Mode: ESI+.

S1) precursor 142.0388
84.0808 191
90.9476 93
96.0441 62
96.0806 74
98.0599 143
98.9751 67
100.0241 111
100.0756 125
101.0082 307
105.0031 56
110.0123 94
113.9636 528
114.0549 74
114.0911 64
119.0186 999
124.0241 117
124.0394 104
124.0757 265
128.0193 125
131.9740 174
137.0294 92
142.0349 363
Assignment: Small ions: 96.0441 C5H6NO+. Formula: undetermined. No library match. Eluted at 0.4 min.

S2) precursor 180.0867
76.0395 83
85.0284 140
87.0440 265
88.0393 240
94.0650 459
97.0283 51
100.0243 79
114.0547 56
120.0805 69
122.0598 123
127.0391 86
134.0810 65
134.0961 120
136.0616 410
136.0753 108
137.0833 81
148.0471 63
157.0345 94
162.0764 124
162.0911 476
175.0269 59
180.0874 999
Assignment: Composition C6H14NO5+; not identified further. A better scan would help confirm this. Eluted at 0.4 min.

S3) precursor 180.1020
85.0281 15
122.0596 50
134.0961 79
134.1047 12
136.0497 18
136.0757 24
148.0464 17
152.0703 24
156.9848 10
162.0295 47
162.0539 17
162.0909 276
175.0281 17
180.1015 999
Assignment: Ion C10H14NO2+, likely [M+H]+ of C10H13NO2; structure open. (p = 0.88). Eluted at 0.5 min.
Peak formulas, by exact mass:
85.0281 = C4H5O2+ loss of C6H9N
122.0596 = C7H8NO+ loss of C3H6O
134.0961 = C9H12N+ loss of CH2O2
136.0757 = C8H10NO+ loss of C2H4O
152.0703 = C8H10NO2+ loss of C2H4
162.0909 = C10H12NO+ loss of H2O
180.1015 = C10H14NO2+ precursor
Candidates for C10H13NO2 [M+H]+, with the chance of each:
fusaric acid, CCCCc1ccc(C(=O)O)nc1 0.09
3-(5-ethyl-2-pyridinyl)propanoic acid, CCc1ccc(CCC(=O)O)nc1 0.04
not listed 0.87

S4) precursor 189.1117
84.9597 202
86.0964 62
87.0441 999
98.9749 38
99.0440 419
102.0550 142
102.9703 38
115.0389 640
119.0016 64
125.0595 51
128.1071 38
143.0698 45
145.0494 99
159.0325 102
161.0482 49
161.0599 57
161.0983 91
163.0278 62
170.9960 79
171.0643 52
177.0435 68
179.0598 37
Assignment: Ion C9H17O4+, likely [M+H]+ of C9H16O4; structure open. (p = 0.77). Eluted at 0.5 min.
Peak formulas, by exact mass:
87.0441 = C4H7O2+ loss of C5H10O2
99.0440 = C5H7O2+ loss of C4H10O2
115.0389 = C5H7O3+ loss of C4H10O
125.0595 = C7H9O2+ loss of C2H8O2
143.0698 = C7H11O3+ loss of C2H6O
145.0494 = C6H9O4+ loss of C3H8
Candidates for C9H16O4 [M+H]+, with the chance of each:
Diethyl glutarate, CCOC(=O)CCCC(=O)OCC 0.18
5-butoxy-5-oxopentanoic acid, CCCCOC(=O)CCCC(=O)O 0.04
not listed 0.78

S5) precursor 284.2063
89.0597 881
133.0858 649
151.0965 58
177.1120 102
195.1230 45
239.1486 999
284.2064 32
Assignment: [M+NH4]+ of C12H26O6; best candidate, uncertain: 3,6,9,12,15-Pentaoxaheptadecan-1-ol, CCOCCOCCOCCOCCOCCO. (p = 0.55). Eluted at 0.8 min.
Peak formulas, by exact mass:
89.0597 = C4H9O2+ loss of C8H21NO4
133.0858 = C6H13O3+ loss of C6H17NO3
151.0965 = C6H15O4+ loss of C6H15NO2
195.1230 = C8H19O5+ loss of C4H11NO
239.1486 = C10H23O6+ loss of C2H7N
284.2064 = C12H30NO6+ precursor
Candidates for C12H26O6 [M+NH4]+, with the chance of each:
3,6,9,12,15-Pentaoxaheptadecan-1-ol, CCOCCOCCOCCOCCOCCO 0.55
not listed 0.45

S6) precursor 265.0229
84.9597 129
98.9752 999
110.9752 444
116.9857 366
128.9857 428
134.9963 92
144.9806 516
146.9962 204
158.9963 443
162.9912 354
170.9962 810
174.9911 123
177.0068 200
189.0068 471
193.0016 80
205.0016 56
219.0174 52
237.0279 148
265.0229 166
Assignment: Reads as calcium adduct ion (CaC7H13O8+). (p = 0.97). Eluted at 0.3 min.

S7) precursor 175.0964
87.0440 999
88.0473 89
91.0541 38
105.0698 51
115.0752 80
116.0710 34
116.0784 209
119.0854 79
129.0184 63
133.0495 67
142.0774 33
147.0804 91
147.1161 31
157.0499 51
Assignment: Ion C8H15O4+, likely [M+H]+ of C8H14O4; structure open. (p = 0.76). Eluted at 0.7 min.
Peak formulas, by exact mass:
87.0440 = C4H7O2+ loss of C4H8O2
115.0752 = C6H11O2+ loss of C2H4O2
133.0495 = C5H9O4+ loss of C3H6

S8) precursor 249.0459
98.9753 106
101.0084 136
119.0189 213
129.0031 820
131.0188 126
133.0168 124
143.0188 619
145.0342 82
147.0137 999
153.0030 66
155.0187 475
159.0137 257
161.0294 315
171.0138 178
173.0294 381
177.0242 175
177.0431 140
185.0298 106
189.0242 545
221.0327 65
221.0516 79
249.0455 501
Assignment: Losses from the precursor: C2H4O2 to 189.0242, CH2O2 + H2O to 185.0298. Formula: undetermined. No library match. Eluted at 0.4 min.

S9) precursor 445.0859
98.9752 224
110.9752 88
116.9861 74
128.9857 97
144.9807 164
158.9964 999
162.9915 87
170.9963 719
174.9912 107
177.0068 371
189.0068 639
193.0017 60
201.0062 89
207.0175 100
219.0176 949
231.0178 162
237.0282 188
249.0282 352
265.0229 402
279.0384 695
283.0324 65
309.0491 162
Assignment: Losses from the precursor: C6H12O6 to 265.0229. Candidate ion formulas, none certain: C11H27O14P2+ 0.14. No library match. Eluted at 0.3 min.

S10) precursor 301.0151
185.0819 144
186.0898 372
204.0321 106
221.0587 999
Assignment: Losses from the precursor: SO3 to 221.0587. Candidate ion formulas, none certain: C10H10ClN4O3S+ 0.29. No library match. Eluted at 0.7 min.

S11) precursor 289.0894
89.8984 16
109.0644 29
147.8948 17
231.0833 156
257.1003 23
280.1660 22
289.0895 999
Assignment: Best ion formula, uncertain: C10H18NaO8+. (p = 0.51). Eluted at 0.8 min.
Peak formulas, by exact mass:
109.0644 = C7H9O+ loss of C3H9NaO7
231.0833 = C8H16NaO6+ loss of C2H2O2
289.0895 = C10H18NaO8+ precursor

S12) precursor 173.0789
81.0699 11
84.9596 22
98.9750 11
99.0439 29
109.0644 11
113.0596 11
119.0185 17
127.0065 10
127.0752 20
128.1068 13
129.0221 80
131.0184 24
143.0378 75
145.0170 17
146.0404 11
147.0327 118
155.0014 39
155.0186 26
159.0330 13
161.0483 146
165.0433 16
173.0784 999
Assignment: Small ions: 127.0752 C7H11O2+, 113.0596 C6H9O2+, 99.0439 C5H7O2+. Formula: undetermined. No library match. Eluted at 0.4 min.

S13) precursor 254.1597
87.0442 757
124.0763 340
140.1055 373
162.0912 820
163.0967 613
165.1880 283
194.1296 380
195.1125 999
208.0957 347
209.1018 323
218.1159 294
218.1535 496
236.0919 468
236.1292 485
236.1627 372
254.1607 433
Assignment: Best ion formula, uncertain: C11H20N5O2+. A better scan would help confirm this. (p = 0.56). Eluted at 0.5 min.
Peak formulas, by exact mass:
87.0442 = C4H7O2+ loss of C7H13N5
124.0763 = C7H10NO+ loss of C4H10N4O
163.0967 = C8H11N4+ loss of C3H9NO2
194.1296 = C10H16N3O+ loss of CH4N2O
195.1125 = C10H15N2O2+ loss of CH5N3
208.0957 = C9H12N4O2+•
218.1159 = C11H14N4O+•
254.1607 = C11H20N5O2+ precursor
Candidates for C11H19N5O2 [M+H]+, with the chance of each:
Verpacamide A, NC(N)=NCCCC1NC(=O)C2CCCN2C1=O 0.32
not listed 0.68

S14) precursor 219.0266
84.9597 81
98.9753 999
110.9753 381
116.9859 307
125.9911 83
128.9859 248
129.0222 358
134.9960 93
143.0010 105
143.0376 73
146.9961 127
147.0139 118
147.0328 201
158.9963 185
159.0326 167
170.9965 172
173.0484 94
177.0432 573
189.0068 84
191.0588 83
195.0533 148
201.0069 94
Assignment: Best ion formula, uncertain: C6H12KO6+. This spectrum alone may not be enough to confirm it. Much of the strong signal is not assigned to this ion. Eluted at 0.3 min.

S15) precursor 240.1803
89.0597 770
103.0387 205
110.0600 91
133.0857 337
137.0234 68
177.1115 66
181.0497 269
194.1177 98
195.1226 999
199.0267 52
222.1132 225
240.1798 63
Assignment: [M+NH4]+ of C10H22O5; best candidate, uncertain: 3,6,9,12-Tetraoxatetradecan-1-ol, CCOCCOCCOCCOCCO. Likely class: Organooxygen compounds. (p = 0.61). Eluted at 0.5 min.
Peak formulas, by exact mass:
89.0597 = C4H9O2+ loss of C6H17NO3
103.0387 = C4H7O3+ loss of C6H19NO2
177.1115 = C8H17O4+ loss of C2H9NO
195.1226 = C8H19O5+ loss of C2H7N
240.1798 = C10H26NO5+ precursor
Candidates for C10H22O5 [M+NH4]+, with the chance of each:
3,6,9,12-Tetraoxatetradecan-1-ol, CCOCCOCCOCCOCCO 0.61
not listed 0.39

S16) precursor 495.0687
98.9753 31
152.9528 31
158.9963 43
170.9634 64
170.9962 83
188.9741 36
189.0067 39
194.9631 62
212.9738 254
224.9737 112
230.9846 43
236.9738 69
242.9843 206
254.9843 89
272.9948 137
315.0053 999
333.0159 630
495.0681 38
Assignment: Losses from the precursor: C6H10O5 to 333.0159, C6H12O6 to 315.0053. Formula: undetermined. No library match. Eluted at 0.3 min.

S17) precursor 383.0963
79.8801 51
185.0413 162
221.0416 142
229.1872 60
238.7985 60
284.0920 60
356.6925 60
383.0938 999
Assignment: Tentatively COc1cc(C(=O)OC2OC(CO)C(O)C(O)C2O)cc(O)c1OC or a related isomer (C15H20O10, [M+Na]+). A better scan would help confirm this. (p = 0.68). Eluted at 0.8 min.
Peak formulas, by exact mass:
185.0413 = C6H10NaO5+ loss of C9H10O5
221.0416 = C9H10NaO5+ loss of C6H10O5
383.0938 = C15H20NaO10+ precursor

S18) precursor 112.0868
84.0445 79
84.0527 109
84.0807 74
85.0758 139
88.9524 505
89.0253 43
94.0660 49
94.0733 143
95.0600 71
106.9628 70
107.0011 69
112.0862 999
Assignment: Ion C5H10N3+, likely [M+H]+ of C5H9N3; structure open. Eluted at 0.6 min.

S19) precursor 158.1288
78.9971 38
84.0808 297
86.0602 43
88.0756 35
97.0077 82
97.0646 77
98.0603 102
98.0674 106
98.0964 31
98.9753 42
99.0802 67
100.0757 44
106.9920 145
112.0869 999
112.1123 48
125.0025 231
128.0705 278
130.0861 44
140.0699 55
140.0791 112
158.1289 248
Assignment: Best ion formula, uncertain: C7H16N3O+. (p = 0.81). Eluted at 0.5 min.
Peak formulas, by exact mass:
84.0808 = C5H10N+ loss of C2H6N2O
86.0602 = C4H8NO+ loss of C3H8N2
97.0646 = C6H9O+ loss of CH7N3
98.0603 = C5H8NO+ loss of C2H8N2
99.0802 = C6H11O+ loss of CH5N3
100.0757 = C5H10NO+ loss of C2H6N2
112.0869 = C5H10N3+ loss of C2H6O
158.1289 = C7H16N3O+ precursor

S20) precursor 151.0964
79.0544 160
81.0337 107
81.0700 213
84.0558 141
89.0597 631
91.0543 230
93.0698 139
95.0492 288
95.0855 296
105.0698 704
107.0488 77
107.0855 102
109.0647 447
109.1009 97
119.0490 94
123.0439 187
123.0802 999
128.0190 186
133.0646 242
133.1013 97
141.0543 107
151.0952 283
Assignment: Best ion formula, uncertain: C6H15O4+. Eluted at 0.5 min.

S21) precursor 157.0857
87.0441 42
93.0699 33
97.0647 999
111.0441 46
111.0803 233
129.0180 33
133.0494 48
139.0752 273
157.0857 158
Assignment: Composition C8H13O3+; not identified further. A better scan would help confirm this. (p = 0.98). Eluted at 0.8 min.
Peak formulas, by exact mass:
87.0441 = C4H7O2+ loss of C4H6O
97.0647 = C6H9O+ loss of C2H4O2
111.0441 = C6H7O2+ loss of C2H6O
111.0803 = C7H11O+ loss of CH2O2
139.0752 = C8H11O2+ loss of H2O
157.0857 = C8H13O3+ precursor

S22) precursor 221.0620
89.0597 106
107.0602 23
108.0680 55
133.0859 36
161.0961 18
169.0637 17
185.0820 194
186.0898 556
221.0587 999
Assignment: Small ions: 89.0597 C4H9O2+. Commonly read as 89.0597 (polyethylene glycol unit), though other structures fit. Formula: undetermined. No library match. Eluted at 0.8 min.

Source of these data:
Study organism: Homo sapiens
MS platform: Q Exactive
Sample: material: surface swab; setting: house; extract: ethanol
Title: Homechem LCMS data
Keywords: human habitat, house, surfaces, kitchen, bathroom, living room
